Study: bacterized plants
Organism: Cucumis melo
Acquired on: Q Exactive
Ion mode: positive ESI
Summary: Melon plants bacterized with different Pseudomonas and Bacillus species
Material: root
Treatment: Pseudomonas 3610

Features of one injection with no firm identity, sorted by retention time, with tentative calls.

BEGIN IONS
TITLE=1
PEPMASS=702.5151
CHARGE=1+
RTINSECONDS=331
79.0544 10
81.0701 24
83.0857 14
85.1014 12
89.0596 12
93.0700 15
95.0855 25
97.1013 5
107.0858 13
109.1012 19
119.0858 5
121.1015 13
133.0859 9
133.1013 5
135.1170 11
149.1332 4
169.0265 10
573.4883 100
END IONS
Candidate ion formulas, none certain: C38H72NO10+ (95% of fragment height). Under C38H72NO10+: fragment formulas: 573.4883 C37H65O4+, 149.1332 C11H17+, 135.1170 C10H15+, 133.1013 C10H13+, 121.1015 C9H13+, 119.0858 C9H11+, 109.1012 C8H13+, 107.0858 C8H11+, 97.1013 C7H13+, 95.0855 C7H11+, 93.0700 C7H9+, 85.1014 C6H13+, 83.0857 C6H11+, 81.0701 C6H9+, 79.0544 C6H7+. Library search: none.

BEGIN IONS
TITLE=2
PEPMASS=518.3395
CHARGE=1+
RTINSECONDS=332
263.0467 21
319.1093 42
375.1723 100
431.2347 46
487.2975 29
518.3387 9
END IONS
Precursor loses CH5N to 487.2975. Candidate ion formulas, none certain: C30H49NO4P+ (100% of fragment height). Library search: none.

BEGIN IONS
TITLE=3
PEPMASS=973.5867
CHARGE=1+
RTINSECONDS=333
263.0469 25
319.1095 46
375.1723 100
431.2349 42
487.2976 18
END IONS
Ion formula probably C58H87O8P2+.
Chance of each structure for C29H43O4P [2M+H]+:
CC(C)(C)c1cc2c(c(C(C)(C)C)c1)OP(=O)(O)Oc1c(cc(C(C)(C)C)cc1C(C)(C)C)C2: 30%
not listed: 70%
Peaks:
263.0469 = C13H12O4P+
319.1095 = C17H20O4P+
375.1723 = C21H28O4P+
431.2349 = C25H36O4P+

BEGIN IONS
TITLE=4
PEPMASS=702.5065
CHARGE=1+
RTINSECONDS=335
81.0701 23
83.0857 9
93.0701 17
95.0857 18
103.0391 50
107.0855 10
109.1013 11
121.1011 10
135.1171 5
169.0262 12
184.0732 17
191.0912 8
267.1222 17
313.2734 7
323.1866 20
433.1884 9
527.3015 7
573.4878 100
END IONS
Tentatively CCC=CCC=CCC=CCCCCCCCC(=O)OC(COC(=O)CCCCCCCCCCCCCCC)COP(=O)(O)OC or a related isomer (C38H69O8P, [M+NH4]+). Class: Glycerophospholipids. A better scan would help confirm this.
Chance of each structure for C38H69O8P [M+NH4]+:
CCC=CCC=CCC=CCCCCCCCC(=O)OC(COC(=O)CCCCCCCCCCCCCCC)COP(=O)(O)OC: 54%
CCC=CCC=CCC=CCCCCCCCC(=O)OCC(COP(=O)(O)OC)OC(=O)CCCCCCCCCCCCCCC (in silico): 4%
not listed: 42%
Peaks:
81.0701 = C6H9+
83.0857 = C6H11+
93.0701 = C7H9+
95.0857 = C7H11+
103.0391 = C4H7O3+
107.0855 = C8H11+
109.1013 = C8H13+
121.1011 = C9H13+
135.1171 = C10H15+
169.0262 = C4H10O5P+
184.0732 = C5H15NO4P+
191.0912 = C8H15O5+
267.1222 = C14H19O5+
313.2734 = C19H37O3+
323.1866 = C18H27O5+
573.4878 = C37H65O4+

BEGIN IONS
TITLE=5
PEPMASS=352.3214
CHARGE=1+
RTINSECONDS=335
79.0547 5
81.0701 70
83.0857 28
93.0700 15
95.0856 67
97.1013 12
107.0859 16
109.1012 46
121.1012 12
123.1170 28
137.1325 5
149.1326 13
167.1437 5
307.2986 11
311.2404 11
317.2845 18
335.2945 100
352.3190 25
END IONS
A weak lead: FA 22:3, C22H38O2, [M+NH4]+.
Peaks:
79.0547 = C6H7+
81.0701 = C6H9+
83.0857 = C6H11+
93.0700 = C7H9+
95.0856 = C7H11+
97.1013 = C7H13+
107.0859 = C8H11+
109.1012 = C8H13+
121.1012 = C9H13+
123.1170 = C9H15+
137.1325 = C10H17+
149.1326 = C11H17+
167.1437 = C11H19O+
307.2986 = C21H39O+ (CH3NO lost)
317.2845 = C22H37O+ (H2O + NH3 lost)
335.2945 = C22H39O2+ (NH3 lost)
352.3190 = precursor

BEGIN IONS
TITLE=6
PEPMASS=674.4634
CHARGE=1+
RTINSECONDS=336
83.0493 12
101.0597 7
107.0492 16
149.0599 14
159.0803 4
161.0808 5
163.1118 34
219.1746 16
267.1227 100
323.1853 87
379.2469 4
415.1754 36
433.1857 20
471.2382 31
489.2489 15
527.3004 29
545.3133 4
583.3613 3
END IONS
Likely CC(C)(C)c1cc(CCC(=O)OCC(CO)(CO)COC(=O)CCc2cc(C(C)(C)C)c(O)c(C(C)(C)C)c2)cc(C(C)(C)C)c1O (C39H60O8, [M+NH4]+). Class: Benzene and substituted derivatives.
Chance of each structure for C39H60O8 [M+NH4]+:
CC(C)(C)c1cc(CCC(=O)OCC(CO)(CO)COC(=O)CCc2cc(C(C)(C)C)c(O)c(C(C)(C)C)c2)cc(C(C)(C)C)c1O: 77%
not listed: 23%
Peaks:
83.0493 = C5H7O+
101.0597 = C5H9O2+
107.0492 = C7H7O+ hydroxybenzyl
149.0599 = C9H9O2+
161.0808 = C7H13O4+
163.1118 = C11H15O+
219.1746 = C15H23O+
267.1227 = C14H19O5+
323.1853 = C18H27O5+
379.2469 = C22H35O5+
433.1857 = C23H29O8+
489.2489 = C27H37O8+
545.3133 = C31H45O8+

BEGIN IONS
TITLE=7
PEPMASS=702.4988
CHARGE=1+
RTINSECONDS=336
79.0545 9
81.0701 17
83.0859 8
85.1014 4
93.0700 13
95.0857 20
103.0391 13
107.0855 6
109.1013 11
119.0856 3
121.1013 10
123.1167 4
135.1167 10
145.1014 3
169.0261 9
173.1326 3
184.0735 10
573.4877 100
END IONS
Small ions: 135.1167 C10H15+, 121.1013 C9H13+, 109.1013 C8H13+, 107.0855 C8H11+, 103.0391 C4H7O3+, 95.0857 C7H11+, 93.0700 C7H9+, 83.0859 C6H11+, 81.0701 C6H9+, 79.0545 C6H7+. Candidate ion formulas, none certain: C38H72NO8S+ (95% of fragment height); C41H68NO8+ (95% of fragment height). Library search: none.

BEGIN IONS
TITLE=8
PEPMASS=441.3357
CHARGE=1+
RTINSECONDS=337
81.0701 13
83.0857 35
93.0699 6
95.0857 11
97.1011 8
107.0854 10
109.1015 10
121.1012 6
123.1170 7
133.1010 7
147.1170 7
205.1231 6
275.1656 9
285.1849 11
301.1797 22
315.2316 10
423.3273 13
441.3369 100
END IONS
Composition C29H45O3+; not identified further. A better scan would help confirm this.
Peaks:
81.0701 = C6H9+
83.0857 = C6H11+
93.0699 = C7H9+
95.0857 = C7H11+
97.1011 = C7H13+
107.0854 = C8H11+
109.1015 = C8H13+
121.1012 = C9H13+
123.1170 = C9H15+
133.1010 = C10H13+
147.1170 = C11H15+
205.1231 = C13H17O2+
275.1656 = C17H23O3+
285.1849 = C19H25O2+
301.1797 = C19H25O3+
315.2316 = C21H31O2+
423.3273 = C29H43O2+ (H2O lost)
441.3369 = precursor

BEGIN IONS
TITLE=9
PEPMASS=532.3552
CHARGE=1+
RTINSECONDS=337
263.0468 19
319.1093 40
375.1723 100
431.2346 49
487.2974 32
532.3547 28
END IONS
Precursor loses C2H7N to 487.2974. Candidate ion formulas, none certain: C31H51NO4P+ (100% of fragment height). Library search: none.

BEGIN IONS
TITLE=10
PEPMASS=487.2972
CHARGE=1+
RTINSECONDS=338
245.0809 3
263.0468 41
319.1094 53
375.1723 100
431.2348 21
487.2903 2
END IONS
[M+H]+ of C29H43O4P; best candidate, uncertain: CC(C)(C)c1cc2c(c(C(C)(C)C)c1)OP(=O)(O)Oc1c(cc(C(C)(C)C)cc1C(C)(C)C)C2.
Chance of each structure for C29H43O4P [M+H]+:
CC(C)(C)c1cc2c(c(C(C)(C)C)c1)OP(=O)(O)Oc1c(cc(C(C)(C)C)cc1C(C)(C)C)C2: 54%
CC(C)(C)c1ccc2c(C(C)(C)C)c1Cc1c(C(C)(C)C)ccc(c1C(C)(C)C)OP(=O)(O)O2: 4%
COP1(=O)Oc2c(cc(C(C)(C)C)cc2C(C)(C)C)-c2cc(C(C)(C)C)cc(C(C)(C)C)c2O1: 4%
CC(C)(C)c1cc2c(c(C(C)(C)C)c1)Cc1c(cc(C(C)(C)C)cc1C(C)(C)C)OP(=O)(O)O2: 4%
not listed: 34%
Peaks:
263.0468 = C13H12O4P+
319.1094 = C17H20O4P+
375.1723 = C21H28O4P+
431.2348 = C25H36O4P+ (C4H8 lost)

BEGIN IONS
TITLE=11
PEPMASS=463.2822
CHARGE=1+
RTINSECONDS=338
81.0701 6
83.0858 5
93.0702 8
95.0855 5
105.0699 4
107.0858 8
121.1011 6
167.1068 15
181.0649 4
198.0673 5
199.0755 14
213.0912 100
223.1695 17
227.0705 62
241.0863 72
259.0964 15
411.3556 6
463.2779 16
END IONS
Likely siloxane background ion. A better scan would help confirm this.

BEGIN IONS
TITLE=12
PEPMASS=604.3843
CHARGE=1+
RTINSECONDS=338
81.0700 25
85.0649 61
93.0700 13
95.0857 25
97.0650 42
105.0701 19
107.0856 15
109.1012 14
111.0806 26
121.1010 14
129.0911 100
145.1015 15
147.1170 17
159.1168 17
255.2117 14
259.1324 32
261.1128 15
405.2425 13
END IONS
[M+NH4]+ of C34H50O8; best candidate, uncertain: Tetronomycin, C=C1OC(=O)C(C(=O)C(C)C2C(C)CCCC2C=C(CO)C2OC(C=CCC3CCC(C(C)OC)O3)CCC2C)=C1O.
Chance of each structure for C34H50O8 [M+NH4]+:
Tetronomycin, C=C1OC(=O)C(C(=O)C(C)C2C(C)CCCC2C=C(CO)C2OC(C=CCC3CCC(C(C)OC)O3)CCC2C)=C1O: 65%
not listed: 35%
Peaks:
81.0700 = C6H9+
85.0649 = C5H9O+
93.0700 = C7H9+
95.0857 = C7H11+
97.0650 = C6H9O+
105.0701 = C8H9+
107.0856 = C8H11+
109.1012 = C8H13+
111.0806 = C7H11O+
121.1010 = C9H13+
129.0911 = C7H13O2+
145.1015 = C11H13+
147.1170 = C11H15+
159.1168 = C12H15+
255.2117 = C19H27+
259.1324 = C16H19O3+
261.1128 = C15H17O4+

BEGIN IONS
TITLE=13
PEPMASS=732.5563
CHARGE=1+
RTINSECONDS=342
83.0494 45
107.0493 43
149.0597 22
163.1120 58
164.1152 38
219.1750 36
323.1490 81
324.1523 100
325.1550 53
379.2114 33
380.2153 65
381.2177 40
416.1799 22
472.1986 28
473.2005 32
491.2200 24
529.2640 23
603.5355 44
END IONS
Composition C40H79NO8P+; not identified further. A better scan would help confirm this.
Peaks:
83.0494 = C5H7O+
107.0493 = C7H7O+
149.0597 = C9H9O2+
163.1120 = C11H15O+
219.1750 = C15H23O+
325.1550 = C17H26O4P+
381.2177 = C21H34O4P+
603.5355 = C39H71O4+

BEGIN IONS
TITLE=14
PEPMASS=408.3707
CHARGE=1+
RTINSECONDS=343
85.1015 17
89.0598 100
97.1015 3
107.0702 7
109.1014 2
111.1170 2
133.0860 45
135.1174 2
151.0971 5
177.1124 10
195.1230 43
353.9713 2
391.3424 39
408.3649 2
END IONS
Tentatively 2-[2-[2-(2-tetradecoxyethoxy)ethoxy]ethoxy]ethanol, CCCCCCCCCCCCCCOCCOCCOCCOCCO or a related isomer (C22H46O5, [M+NH4]+). Class: Organooxygen compounds.
Chance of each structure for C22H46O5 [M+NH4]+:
2-[2-[2-(2-tetradecoxyethoxy)ethoxy]ethoxy]ethanol, CCCCCCCCCCCCCCOCCOCCOCCOCCO: 68%
not listed: 32%
Peaks:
85.1015 = C6H13+
107.0702 = C4H11O3+
151.0971 = C6H15O4+
195.1230 = C8H19O5+
391.3424 = C22H47O5+ (NH3 lost)
408.3649 = precursor

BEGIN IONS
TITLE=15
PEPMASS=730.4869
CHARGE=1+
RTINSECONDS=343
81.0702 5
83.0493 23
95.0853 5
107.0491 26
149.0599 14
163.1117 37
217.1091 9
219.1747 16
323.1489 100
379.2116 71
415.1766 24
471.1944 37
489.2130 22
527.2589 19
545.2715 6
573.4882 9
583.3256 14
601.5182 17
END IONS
Likely formula C42H64O9 ([M+NH4]+, ion C42H68NO9+). Class: Benzene and substituted derivatives.
Chance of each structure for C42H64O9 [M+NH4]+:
CCC(=O)OCC(CO)(COC(=O)CCc1cc(C(C)(C)C)c(O)c(C(C)(C)C)c1)COC(=O)CCc1cc(C(C)(C)C)c(O)c(C(C)(C)C)c1 (in silico): 12%
CC(C)(C)c1cc(CCC(=O)OCC(CO)(COCC2CO2)COC(=O)CCc2cc(C(C)(C)C)c(O)c(C(C)(C)C)c2)cc(C(C)(C)C)c1O (in silico): 8%
not listed: 80%
Peaks:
81.0702 = C6H9+
83.0493 = C5H7O+
95.0853 = C7H11+
107.0491 = C7H7O+
149.0599 = C9H9O2+
163.1117 = C11H15O+
219.1747 = C15H23O+
323.1489 = C17H23O6+
379.2116 = C21H31O6+
415.1766 = C23H27O7+
489.2130 = C26H33O9+
573.4882 = C37H65O4+
